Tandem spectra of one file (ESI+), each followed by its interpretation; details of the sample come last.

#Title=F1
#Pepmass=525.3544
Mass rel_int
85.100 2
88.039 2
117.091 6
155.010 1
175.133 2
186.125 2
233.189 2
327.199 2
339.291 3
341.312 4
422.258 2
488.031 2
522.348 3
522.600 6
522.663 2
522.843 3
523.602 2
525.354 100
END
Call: Ion formula probably C31H50NaO5+. Another ion of the same compound would help confirm this. tR 6.6 min.

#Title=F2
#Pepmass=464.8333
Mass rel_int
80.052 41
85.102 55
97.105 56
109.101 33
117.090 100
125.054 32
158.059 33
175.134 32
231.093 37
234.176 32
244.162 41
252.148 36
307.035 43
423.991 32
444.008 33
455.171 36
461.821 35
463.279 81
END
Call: Fragments with one fitting formula: 109.101 C8H13+, 85.102 C6H13+. Formula: undetermined. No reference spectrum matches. tR 6.2 min.

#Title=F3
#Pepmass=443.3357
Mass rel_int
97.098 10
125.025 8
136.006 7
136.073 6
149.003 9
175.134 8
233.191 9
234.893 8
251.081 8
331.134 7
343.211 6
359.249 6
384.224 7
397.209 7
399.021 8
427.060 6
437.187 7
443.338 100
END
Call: Ion formula probably C23H48NaO6+. Another ion of the same compound would help confirm this. tR 6.5 min.

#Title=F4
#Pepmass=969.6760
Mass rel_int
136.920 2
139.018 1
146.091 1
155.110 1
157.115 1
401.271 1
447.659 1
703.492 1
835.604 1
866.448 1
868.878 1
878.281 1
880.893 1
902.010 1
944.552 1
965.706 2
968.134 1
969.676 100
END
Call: Ion formula probably C48H98NaO17+. Another ion of the same compound would help confirm this. tR 6.4 min.

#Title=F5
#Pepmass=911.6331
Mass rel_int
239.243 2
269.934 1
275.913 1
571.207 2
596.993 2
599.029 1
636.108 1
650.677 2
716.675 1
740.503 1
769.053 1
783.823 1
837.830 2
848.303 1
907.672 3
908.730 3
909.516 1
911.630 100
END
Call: Ion formula probably C45H92NaO16+. Another ion of the same compound would help confirm this. tR 6.1 min.

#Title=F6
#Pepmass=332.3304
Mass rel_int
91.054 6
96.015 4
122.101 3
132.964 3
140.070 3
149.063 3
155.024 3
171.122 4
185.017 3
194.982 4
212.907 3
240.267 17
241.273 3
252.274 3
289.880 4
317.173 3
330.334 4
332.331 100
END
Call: [M]+ of C23H42N; a weak lead is Benzyl-dimethyl-tetradecylammonium, CCCCCCCCCCCCCC[N+](C)(C)Cc1ccccc1 or something close to it. tR 6.3 min.

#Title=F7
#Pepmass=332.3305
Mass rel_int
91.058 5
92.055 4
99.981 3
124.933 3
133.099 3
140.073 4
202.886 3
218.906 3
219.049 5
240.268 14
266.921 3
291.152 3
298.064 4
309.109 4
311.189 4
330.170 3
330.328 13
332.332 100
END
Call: [M]+ of C23H42N; a weak lead is Benzyl-dimethyl-tetradecylammonium, CCCCCCCCCCCCCC[N+](C)(C)Cc1ccccc1 or something close to it. tR 6.3 min.

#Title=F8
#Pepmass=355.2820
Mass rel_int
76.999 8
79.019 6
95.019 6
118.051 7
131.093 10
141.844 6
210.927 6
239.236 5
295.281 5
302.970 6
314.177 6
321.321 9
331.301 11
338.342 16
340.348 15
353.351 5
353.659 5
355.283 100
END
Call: Ion formula probably C21H39O4+. A better scan would help confirm this. tR 6.6 min.

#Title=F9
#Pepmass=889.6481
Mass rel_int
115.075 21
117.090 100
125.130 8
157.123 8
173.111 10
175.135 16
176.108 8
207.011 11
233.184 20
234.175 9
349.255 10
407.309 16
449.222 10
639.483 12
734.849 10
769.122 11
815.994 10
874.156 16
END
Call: Ion formula C45H93O16+; adduct and structure open. A better scan would help confirm this. tR 6.1 min.

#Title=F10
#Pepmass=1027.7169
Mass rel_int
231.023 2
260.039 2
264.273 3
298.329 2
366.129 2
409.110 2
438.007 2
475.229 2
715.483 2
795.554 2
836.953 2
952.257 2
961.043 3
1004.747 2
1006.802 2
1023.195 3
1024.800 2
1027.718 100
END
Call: Ion formula probably C51H104NaO18+. Another ion of the same compound would help confirm this. tR 6.6 min.

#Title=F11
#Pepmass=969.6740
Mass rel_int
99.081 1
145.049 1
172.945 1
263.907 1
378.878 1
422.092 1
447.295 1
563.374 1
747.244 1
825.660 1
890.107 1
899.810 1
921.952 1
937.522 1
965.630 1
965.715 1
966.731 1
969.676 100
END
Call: Ion formula C48H98NaO17+; adduct and structure open. Another ion of the same compound would help confirm this. tR 6.4 min.

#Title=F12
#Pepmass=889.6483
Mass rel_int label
115.077 11
117.092 83 C6H13O2+
175.131 100
176.137 23
195.111 7
233.172 34
234.171 11
291.216 59 C15H31O5+
349.259 23 C18H37O6+
350.254 10
389.234 8 C23H33O5+
407.298 9 C21H43O7+
444.506 8
465.350 16 C35H45+
505.372 8
657.482 11 C33H69O12+
759.075 8
889.647 26 C45H93O16+ precursor
END
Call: Ion formula probably C45H93O16+. A better scan would help confirm this. (p = 0.72). tR 6.2 min.

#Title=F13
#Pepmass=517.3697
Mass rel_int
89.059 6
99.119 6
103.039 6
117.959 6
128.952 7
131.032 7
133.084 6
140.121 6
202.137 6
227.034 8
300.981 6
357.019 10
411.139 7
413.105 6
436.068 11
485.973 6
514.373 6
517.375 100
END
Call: Ion formula probably C26H54NaO8+. Another ion of the same compound would help confirm this. tR 6.5 min.

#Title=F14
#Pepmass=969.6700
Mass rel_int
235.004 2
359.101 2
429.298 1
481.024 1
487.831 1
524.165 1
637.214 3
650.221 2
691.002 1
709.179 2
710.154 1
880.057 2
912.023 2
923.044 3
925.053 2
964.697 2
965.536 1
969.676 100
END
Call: Ion formula C48H98NaO17+; adduct and structure open. Another ion of the same compound would help confirm this. tR 6.4 min.

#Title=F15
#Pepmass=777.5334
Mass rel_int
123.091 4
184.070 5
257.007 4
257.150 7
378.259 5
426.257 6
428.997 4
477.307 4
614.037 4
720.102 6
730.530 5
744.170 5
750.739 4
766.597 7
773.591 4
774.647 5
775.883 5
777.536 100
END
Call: Ion formula probably C40H78N2O10P+. A better scan would help confirm this. tR 6.6 min.

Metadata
MS platform: impact
Run type: blank
Method: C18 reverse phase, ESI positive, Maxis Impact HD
Project: Malawi Legume Study
Repository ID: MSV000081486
